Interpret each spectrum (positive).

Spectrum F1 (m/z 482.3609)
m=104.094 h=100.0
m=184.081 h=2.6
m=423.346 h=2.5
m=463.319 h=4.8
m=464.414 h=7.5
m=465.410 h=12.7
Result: Composition C24H53NO6P+; not identified further. This scan alone may not settle the call. RT = 8.3 min

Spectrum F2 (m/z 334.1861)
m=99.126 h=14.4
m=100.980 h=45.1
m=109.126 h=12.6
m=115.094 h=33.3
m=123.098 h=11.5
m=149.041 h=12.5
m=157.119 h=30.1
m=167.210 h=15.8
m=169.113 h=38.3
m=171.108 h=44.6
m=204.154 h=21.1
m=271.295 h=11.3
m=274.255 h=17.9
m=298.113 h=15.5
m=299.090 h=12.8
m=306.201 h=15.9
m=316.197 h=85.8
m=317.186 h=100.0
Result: No formula scored well. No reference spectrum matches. RT = 8.6 min

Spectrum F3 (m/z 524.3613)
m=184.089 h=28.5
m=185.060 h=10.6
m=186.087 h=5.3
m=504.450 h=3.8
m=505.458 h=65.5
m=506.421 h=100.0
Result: Ion formula probably C26H53NO7P+. What was isolated is the M+2 isotope of that ion. RT = 7.8 min

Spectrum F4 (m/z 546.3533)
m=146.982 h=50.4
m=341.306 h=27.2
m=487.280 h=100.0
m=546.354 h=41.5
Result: Likely the lipid LPC 18:0 (C26H54NO7P, [M+Na]+). RT = 8.8 min.
Peaks:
- 146.982 C2H5NaO4P+
- 341.306 C21H41O3+
- 487.280 C23H45NaO7P+ loss of C3H9N
- 546.354 C26H54NNaO7P+ (precursor)

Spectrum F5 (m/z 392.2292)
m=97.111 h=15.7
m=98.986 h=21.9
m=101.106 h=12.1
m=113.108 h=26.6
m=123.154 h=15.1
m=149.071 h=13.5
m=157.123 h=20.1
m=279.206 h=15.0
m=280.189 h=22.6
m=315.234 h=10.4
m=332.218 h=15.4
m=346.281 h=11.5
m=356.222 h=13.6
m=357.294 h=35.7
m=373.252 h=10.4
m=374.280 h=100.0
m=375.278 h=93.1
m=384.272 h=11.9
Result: Ion formula probably C18H34NO8+. This scan alone may not settle the call. RT = 8.6 min

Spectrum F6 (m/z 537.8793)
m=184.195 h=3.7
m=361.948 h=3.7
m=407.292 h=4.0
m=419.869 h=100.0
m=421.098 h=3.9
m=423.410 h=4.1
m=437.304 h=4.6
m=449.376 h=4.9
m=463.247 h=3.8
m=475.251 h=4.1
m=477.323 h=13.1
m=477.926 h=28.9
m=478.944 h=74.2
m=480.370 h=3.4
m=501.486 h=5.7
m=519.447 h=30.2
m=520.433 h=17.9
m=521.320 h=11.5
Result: Likely inorganic or metal-containing ion. This scan alone may not settle the call. RT = 8.7 min

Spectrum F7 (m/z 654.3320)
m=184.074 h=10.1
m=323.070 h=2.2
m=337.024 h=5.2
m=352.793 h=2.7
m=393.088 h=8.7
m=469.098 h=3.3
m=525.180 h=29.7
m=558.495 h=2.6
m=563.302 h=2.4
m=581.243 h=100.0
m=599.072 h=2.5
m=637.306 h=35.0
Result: Ion formula probably C33H54NO8P2+. RT = 7.9 min.
Peaks:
- 184.074 C5H15NO4P+
- 337.024 C11H15O8P2+
- 525.180 C25H35O8P2+
- 581.243 C29H43O8P2+ loss of C4H11N
- 637.306 C33H51O8P2+ loss of NH3
Ranked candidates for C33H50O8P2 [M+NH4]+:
- CC(C)(C)c1ccc(OP2(=O)OCC3(CO2)COP(=O)(Oc2ccc(C(C)(C)C)cc2C(C)(C)C)OC3)c(C(C)(C)C)c1 (0.33)
- none of these (0.67)

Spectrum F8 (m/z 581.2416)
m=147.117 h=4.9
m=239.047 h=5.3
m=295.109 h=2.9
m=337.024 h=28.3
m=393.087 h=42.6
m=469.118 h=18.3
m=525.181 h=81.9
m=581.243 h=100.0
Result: Neutral losses: C4H8 to 525.181. Low-mass fragments fit 147.117 C11H15+. Tentative formulas, best first: C23H42NaO15+, score 0.39; C29H43O8P2+, score 0.11. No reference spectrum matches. RT = 8.0 min

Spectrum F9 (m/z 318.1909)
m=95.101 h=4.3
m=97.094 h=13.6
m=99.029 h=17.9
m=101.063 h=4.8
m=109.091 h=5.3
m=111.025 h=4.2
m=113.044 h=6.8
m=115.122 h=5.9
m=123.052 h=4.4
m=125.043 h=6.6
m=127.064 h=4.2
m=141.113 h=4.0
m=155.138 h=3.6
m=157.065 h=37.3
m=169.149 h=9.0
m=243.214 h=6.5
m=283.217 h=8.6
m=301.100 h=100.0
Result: Composition C15H28NO6+; not identified further. This scan alone may not settle the call. Some main peaks are unassigned, so the spectrum may be mixed. RT = 8.8 min

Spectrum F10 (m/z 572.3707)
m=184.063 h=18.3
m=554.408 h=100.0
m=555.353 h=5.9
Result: Composition C30H55NO7P+; not identified further. This scan alone may not settle the call. Some main peaks are unassigned, so the spectrum may be mixed. RT = 7.8 min

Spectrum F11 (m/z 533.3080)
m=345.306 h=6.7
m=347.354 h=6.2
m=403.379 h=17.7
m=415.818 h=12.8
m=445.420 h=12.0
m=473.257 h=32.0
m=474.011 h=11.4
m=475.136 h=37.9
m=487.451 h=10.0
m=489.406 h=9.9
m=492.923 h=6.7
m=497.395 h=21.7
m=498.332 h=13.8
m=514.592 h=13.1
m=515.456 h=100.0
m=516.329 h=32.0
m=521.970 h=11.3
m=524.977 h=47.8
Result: Ion formula probably C28H46NaO8+. This scan alone may not settle the call. RT = 8.7 min

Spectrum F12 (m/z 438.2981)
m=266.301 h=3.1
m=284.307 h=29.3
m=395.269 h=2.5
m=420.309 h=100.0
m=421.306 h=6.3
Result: Composition C21H45NO6P+; not identified further. This scan alone may not settle the call. Some main peaks are unassigned, so the spectrum may be mixed. RT = 8.5 min

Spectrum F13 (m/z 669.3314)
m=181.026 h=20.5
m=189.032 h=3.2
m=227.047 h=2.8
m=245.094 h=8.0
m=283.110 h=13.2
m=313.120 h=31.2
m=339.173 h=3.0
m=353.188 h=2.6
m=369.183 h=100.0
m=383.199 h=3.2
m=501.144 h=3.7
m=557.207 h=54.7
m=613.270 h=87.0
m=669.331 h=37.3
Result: Neutral losses: C4H8 to 613.270. Tentative formulas, best first: C41H46N2NaO5+, score 0.11. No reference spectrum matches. RT = 8.3 min

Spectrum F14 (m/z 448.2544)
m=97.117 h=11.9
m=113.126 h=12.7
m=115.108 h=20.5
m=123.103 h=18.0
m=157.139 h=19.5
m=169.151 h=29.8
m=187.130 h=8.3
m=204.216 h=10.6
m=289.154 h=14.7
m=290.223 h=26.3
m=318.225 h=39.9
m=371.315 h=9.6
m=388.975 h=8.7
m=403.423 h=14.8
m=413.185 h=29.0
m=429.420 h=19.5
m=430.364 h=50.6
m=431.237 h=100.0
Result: No formula scored well. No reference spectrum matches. RT = 8.7 min

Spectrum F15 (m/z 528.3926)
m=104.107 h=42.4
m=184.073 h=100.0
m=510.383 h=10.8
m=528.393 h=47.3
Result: Neutral losses: H2O to 510.383. Low-mass fragments fit 104.107 C5H14NO+. Tentative formulas, best first: C28H55N3O4P+, score 0.11. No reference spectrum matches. RT = 7.8 min

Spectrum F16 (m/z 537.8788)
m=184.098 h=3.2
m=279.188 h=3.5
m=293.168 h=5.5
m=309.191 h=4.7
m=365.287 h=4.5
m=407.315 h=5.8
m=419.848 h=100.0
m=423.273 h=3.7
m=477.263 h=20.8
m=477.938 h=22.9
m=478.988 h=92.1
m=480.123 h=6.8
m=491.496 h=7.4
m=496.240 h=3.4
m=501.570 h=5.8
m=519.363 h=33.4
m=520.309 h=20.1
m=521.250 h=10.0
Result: Likely inorganic or metal-containing ion. This scan alone may not settle the call. RT = 8.2 min

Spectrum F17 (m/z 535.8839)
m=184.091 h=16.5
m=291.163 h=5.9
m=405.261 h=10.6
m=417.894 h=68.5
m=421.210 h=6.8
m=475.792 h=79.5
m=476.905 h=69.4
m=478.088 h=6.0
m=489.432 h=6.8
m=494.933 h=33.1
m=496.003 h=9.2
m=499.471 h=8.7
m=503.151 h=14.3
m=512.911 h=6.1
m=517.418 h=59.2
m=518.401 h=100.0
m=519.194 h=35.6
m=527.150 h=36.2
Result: Likely inorganic or metal-containing ion. This scan alone may not settle the call. RT = 8.7 min

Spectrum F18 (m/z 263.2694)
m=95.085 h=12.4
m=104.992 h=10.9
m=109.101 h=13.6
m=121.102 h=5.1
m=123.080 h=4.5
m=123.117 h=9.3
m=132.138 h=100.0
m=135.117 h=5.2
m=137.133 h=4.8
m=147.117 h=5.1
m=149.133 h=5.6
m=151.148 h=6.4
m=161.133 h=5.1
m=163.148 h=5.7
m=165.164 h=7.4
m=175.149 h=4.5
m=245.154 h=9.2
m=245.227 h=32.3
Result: Ion formula probably C14H35N2O2+. This scan alone may not settle the call. RT = 8.6 min.
Peaks:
- 95.085 C7H11+
- 109.101 C8H13+
- 121.102 C9H13+
- 123.117 C9H15+
- 132.138 C7H18NO+
- 135.117 C10H15+
- 137.133 C10H17+

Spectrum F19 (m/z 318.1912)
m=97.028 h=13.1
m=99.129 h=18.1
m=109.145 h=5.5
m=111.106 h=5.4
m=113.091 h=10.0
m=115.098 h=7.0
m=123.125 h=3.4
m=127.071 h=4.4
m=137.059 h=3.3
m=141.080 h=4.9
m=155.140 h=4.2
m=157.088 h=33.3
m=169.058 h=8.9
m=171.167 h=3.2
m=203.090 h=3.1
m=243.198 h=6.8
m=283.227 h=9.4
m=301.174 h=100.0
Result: Composition C15H28NO6+; not identified further. This scan alone may not settle the call. Some main peaks are unassigned, so the spectrum may be mixed. RT = 8.3 min

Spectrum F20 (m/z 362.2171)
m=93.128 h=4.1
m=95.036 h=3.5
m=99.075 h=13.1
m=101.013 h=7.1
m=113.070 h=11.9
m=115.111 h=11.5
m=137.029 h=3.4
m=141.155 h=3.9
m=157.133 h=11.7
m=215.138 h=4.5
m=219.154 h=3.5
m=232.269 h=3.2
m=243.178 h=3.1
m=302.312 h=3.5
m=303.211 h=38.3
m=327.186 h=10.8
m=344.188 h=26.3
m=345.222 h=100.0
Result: Composition C17H32NO7+; not identified further. This scan alone may not settle the call. RT = 8.4 min

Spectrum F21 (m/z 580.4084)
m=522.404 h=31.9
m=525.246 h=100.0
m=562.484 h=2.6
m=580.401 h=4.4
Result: Ion formula probably C28H59N3O7P+. This scan alone may not settle the call. Some main peaks are unassigned, so the spectrum may be mixed. RT = 7.9 min

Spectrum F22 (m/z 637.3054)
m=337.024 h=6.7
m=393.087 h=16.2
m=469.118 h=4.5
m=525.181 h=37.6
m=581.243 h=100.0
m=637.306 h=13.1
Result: Ion formula probably C33H51O8P2+. This ion alone may not settle the call. RT = 7.9 min.
Peaks:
- 337.024 C11H15O8P2+
- 393.087 C15H23O8P2+
- 469.118 C21H27O8P2+
- 525.181 C25H35O8P2+
- 581.243 C29H43O8P2+ loss of C4H8
- 637.306 C33H51O8P2+ (precursor)

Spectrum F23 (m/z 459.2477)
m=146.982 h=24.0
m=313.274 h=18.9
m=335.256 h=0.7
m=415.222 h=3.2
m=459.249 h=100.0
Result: [M+Na]+ of C21H41O7P; a weak lead is C=COP(=O)(O)OCC(O)COC(=O)CCCCCCCCCCCCCCC or something close to it. Likely class: Glycerophospholipids. RT = 7.6 min.
Peaks:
- 146.982 C2H5NaO4P+
- 313.274 C19H37O3+
- 415.222 C19H37NaO6P+ loss of C2H4O
- 459.249 C21H41NaO7P+ (precursor)
Ranked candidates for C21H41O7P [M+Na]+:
- C=COP(=O)(O)OCC(O)COC(=O)CCCCCCCCCCCCCCC (0.25)
- CCCCCCCCCCCCCCCC(=O)OCC(O)COP1(=O)OCCO1 (in silico) (0.10)
- none of these (0.65)

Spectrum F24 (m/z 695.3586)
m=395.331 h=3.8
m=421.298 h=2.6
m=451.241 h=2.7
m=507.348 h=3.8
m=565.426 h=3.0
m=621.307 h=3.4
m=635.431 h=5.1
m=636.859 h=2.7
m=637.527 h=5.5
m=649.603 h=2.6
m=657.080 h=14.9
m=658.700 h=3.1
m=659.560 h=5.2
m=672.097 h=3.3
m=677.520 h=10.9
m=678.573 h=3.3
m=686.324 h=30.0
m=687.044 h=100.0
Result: Ion formula probably C35H57N2O8P2+. This ion alone may not settle the call. Some main peaks are unassigned, so the spectrum may be mixed. RT = 7.9 min

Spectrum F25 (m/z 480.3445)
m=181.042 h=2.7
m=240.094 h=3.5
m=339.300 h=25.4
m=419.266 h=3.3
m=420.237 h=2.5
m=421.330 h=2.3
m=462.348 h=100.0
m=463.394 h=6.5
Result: Composition C24H51NO6P+; not identified further. This scan alone may not settle the call. RT = 8.3 min

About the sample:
MS platform: LTQ Velos ETD
This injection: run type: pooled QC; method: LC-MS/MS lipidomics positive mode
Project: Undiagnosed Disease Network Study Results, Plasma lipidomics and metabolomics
